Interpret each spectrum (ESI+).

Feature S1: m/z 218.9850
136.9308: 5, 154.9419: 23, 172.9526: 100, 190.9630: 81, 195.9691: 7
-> Likely inorganic or metal-containing ion. (p = 0.80). RT 60.3 min.

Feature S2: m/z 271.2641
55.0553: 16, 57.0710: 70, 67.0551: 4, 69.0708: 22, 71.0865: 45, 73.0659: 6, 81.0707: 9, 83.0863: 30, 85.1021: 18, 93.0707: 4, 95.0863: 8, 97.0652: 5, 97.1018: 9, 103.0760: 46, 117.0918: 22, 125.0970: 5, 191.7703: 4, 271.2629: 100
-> Fragments with one fitting formula: 97.1018 C7H13+, 85.1021 C6H13+, 83.0863 C6H11+, 71.0865 C5H11+, 69.0708 C5H9+, 67.0551 C5H7+, 57.0710 C4H9+, 55.0553 C4H7+. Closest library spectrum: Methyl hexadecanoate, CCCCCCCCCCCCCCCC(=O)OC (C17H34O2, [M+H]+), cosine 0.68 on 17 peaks; too weak to name it. RT 60.3 min.

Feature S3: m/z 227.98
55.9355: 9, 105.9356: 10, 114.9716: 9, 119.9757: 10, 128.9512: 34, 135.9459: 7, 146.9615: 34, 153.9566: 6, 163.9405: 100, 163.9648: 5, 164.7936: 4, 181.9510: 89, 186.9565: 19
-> Likely inorganic or metal-containing ion. (p = 0.80). RT 60.3 min.

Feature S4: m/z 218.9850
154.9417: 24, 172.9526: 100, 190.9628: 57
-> Likely inorganic or metal-containing ion. (p = 0.80). RT 60.3 min.

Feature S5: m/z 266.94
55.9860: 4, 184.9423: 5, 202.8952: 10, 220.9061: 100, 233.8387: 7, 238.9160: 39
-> Likely inorganic or metal-containing ion. (p = 0.80). RT 60.3 min.

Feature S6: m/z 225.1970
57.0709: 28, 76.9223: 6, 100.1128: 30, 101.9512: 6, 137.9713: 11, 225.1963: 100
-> Fragments with one fitting formula: 100.1128 C6H14N+, 57.0709 C4H9+. RT 60.3 min.

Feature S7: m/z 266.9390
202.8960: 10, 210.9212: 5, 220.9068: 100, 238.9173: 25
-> Likely inorganic or metal-containing ion. (p = 0.80). RT 60.3 min.

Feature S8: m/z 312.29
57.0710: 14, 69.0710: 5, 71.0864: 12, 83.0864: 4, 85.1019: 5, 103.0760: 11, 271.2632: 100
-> Fragments with one fitting formula: 85.1019 C6H13+, 71.0864 C5H11+, 57.0710 C4H9+. RT 60.3 min.

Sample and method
Species: Streptomyces coelicolor
Instrument: Diones UltiMate 3000
Preparation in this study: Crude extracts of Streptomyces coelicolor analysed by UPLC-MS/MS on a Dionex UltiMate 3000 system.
Study: Streptomyces data August 2019
Accession: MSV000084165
